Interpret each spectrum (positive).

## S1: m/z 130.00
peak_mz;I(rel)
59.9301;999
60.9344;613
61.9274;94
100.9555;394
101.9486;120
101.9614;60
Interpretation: Likely inorganic or metal-containing ion. Estimated probability 0.80. It comes off at 14.6 min.

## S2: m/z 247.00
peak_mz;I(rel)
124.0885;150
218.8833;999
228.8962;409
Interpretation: Likely inorganic or metal-containing ion. A better scan would help confirm this. Estimated probability 0.78. It comes off at 14.6 min.

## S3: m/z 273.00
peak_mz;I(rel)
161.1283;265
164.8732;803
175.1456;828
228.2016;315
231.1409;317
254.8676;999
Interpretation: Likely inorganic or metal-containing ion. A better scan would help confirm this. Estimated probability 0.78. It comes off at 14.6 min.

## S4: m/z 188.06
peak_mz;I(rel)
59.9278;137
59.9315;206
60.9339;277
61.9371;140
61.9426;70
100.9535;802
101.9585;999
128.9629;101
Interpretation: Likely inorganic or metal-containing ion. Estimated probability 0.80. It comes off at 14.6 min.

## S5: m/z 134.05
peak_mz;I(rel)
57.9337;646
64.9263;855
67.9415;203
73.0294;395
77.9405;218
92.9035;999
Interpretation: Likely inorganic or metal-containing ion. Estimated probability 0.80. It comes off at 14.6 min.

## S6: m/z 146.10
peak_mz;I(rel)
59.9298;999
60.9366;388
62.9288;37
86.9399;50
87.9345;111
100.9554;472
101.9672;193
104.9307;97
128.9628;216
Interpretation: Likely inorganic or metal-containing ion. Estimated probability 0.80. It comes off at 14.7 min.

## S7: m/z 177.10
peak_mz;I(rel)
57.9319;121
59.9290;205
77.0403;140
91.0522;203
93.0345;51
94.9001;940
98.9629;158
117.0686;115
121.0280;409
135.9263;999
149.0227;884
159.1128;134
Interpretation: No formula scored well. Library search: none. It comes off at 14.7 min.

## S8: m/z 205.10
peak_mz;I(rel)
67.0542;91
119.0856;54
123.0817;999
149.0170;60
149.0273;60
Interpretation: No formula scored well. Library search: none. It comes off at 14.7 min.

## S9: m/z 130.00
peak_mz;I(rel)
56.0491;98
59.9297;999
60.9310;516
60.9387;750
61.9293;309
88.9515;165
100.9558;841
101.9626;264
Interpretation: Likely inorganic or metal-containing ion. Estimated probability 0.80. It comes off at 14.7 min.

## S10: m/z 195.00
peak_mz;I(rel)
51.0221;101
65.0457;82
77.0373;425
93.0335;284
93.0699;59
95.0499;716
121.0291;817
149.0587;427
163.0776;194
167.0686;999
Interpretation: No formula scored well. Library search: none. It comes off at 14.7 min.

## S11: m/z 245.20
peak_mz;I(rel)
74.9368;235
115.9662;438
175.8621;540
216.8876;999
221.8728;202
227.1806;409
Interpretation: Likely inorganic or metal-containing ion. Estimated probability 0.80. It comes off at 14.7 min.

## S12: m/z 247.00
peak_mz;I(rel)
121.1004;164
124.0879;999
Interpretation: Likely inorganic or metal-containing ion. A better scan would help confirm this. Estimated probability 0.78. It comes off at 14.7 min.

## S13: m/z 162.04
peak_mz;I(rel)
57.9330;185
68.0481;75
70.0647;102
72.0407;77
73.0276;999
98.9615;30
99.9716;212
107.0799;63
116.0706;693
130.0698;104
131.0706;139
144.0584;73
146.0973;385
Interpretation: No formula scored well. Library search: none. It comes off at 14.7 min.

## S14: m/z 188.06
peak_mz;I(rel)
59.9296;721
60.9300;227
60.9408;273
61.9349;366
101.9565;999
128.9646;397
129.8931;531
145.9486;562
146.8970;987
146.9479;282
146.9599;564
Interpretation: Likely inorganic or metal-containing ion. Estimated probability 0.80. It comes off at 14.7 min.

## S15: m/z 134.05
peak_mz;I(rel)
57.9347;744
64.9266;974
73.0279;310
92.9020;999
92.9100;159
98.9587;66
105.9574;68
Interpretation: Likely inorganic or metal-containing ion. A better scan would help confirm this. Estimated probability 0.78. It comes off at 14.7 min.

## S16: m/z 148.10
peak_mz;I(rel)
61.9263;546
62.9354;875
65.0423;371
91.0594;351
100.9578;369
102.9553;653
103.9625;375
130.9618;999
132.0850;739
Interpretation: Likely inorganic or metal-containing ion. A better scan would help confirm this. Estimated probability 0.78. It comes off at 14.7 min.

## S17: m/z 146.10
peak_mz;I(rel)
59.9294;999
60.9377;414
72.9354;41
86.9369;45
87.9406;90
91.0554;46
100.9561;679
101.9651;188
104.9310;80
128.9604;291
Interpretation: Likely inorganic or metal-containing ion. Estimated probability 0.80. It comes off at 14.7 min.

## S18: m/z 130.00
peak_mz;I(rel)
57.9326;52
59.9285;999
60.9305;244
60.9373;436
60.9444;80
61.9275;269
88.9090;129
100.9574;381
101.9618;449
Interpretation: Likely inorganic or metal-containing ion. Estimated probability 0.80. It comes off at 14.7 min.

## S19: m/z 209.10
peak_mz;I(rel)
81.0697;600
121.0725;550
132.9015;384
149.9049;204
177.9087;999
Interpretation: Likely inorganic or metal-containing ion. A better scan would help confirm this. Estimated probability 0.78. It comes off at 14.7 min.

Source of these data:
Mass spectrometer: ABI Sciex 5600 TripleTOF
Study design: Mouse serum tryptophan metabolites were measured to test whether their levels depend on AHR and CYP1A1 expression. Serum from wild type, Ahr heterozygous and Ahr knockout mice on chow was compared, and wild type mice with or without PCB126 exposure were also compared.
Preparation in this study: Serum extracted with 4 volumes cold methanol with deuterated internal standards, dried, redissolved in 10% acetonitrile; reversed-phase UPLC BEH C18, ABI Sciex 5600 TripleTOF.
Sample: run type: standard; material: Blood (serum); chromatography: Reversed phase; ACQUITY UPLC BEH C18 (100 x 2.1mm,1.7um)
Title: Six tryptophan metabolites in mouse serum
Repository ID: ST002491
